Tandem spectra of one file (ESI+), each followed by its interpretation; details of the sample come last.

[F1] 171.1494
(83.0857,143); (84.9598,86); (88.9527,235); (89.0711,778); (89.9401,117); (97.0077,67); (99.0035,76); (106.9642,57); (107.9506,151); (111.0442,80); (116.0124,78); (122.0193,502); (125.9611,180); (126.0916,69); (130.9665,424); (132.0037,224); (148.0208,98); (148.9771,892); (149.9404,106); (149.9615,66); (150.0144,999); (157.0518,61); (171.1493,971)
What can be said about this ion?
Ion formula probably C9H19N2O+. This scan alone may not settle the call. Some main peaks are unassigned, so the spectrum may be mixed. Observed at 1.5 min.

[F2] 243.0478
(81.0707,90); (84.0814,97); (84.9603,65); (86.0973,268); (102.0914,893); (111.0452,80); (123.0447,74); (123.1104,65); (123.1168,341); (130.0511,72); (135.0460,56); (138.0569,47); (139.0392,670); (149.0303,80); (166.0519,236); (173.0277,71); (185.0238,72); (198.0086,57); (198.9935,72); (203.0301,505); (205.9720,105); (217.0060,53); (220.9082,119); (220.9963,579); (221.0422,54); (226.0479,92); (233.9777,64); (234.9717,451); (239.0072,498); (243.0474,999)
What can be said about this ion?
Unassigned. Observed at 1.5 min.

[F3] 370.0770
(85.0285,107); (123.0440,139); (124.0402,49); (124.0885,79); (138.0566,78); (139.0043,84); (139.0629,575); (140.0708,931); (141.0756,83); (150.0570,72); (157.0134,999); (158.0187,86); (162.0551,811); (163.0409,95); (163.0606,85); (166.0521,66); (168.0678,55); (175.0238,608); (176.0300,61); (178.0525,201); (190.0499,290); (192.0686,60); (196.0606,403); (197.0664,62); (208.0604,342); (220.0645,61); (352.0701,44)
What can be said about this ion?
C15H16NO10+; most likely C15H15NO10 as [M+H]+. No structure assigned. This scan alone may not settle the call. (p = 0.71). Observed at 1.4 min.
Peak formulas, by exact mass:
  m/z 85.0285 C4H5O2+
  m/z 123.0440 C7H7O2+
  m/z 124.0402 C6H6NO2+
  m/z 139.0629 C7H9NO2+•
  m/z 140.0708 C7H10NO2+
  m/z 157.0134 C6H5O5+
  m/z 162.0551 C9H8NO2+
  m/z 175.0238 C6H7O6+
  m/z 190.0499 C10H8NO3+
  m/z 196.0606 C9H10NO4+
  m/z 208.0604 C10H10NO4+

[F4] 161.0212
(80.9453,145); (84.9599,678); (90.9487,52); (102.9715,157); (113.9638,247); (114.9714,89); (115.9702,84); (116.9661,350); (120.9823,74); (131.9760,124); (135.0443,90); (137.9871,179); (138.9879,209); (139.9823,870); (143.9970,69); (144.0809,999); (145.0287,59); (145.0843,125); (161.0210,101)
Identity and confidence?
Reads as inorganic or metal-containing ion. (p = 0.80). Observed at 1.5 min.

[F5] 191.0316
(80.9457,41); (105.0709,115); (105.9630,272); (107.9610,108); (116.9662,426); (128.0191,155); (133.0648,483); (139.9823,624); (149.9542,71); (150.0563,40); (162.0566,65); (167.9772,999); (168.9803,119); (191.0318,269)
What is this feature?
The ion is C8H8NaO4+. Another ion of the same compound would help confirm this. Some main peaks are unassigned, so the spectrum may be mixed. Observed at 1.4 min.

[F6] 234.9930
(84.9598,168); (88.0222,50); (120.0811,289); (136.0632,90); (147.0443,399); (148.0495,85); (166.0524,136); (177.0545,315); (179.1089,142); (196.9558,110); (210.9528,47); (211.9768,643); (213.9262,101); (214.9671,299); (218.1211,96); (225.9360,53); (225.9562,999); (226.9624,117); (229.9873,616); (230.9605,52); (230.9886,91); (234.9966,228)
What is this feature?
Reads as inorganic or metal-containing ion. (p = 0.80). Observed at 1.5 min.

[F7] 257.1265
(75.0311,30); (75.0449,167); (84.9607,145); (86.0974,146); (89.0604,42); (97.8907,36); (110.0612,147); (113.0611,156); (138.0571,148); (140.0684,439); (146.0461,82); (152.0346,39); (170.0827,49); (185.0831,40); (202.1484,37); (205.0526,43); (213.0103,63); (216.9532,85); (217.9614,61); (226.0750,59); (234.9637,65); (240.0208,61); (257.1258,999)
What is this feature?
The ion is C13H18N2NaO2+. Another ion of the same compound would help confirm this. Observed at 1.4 min.

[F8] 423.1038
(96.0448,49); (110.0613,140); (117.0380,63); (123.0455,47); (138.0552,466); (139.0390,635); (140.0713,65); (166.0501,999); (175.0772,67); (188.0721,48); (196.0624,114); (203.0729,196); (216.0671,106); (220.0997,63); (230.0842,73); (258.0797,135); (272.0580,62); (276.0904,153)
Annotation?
[2M+H]+ of C9H9NO5; best candidate, uncertain: DIMBOA, COc1ccc2c(c1)OC(O)C(=O)N2O. Another ion of the same compound would help confirm this. (p = 0.58). Observed at 1.4 min.
Peak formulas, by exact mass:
  m/z 96.0448 C5H6NO+
  m/z 138.0552 C7H8NO2+
  m/z 139.0390 C7H7O3+
  m/z 140.0713 C7H10NO2+
  m/z 166.0501 C8H8NO3+
  m/z 196.0624 C12H8N2O+•
  m/z 203.0729 C15H9N+•
  m/z 216.0671 C15H8N2+•
  m/z 258.0797 C17H10N2O+•
  m/z 276.0904 C17H12N2O2+•

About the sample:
Organism: Zea mays
MS platform: Q-Exactive
Preparation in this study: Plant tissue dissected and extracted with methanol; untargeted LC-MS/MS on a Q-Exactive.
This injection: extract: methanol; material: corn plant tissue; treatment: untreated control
Study: Corn-Bacillus Interaction V
Keywords: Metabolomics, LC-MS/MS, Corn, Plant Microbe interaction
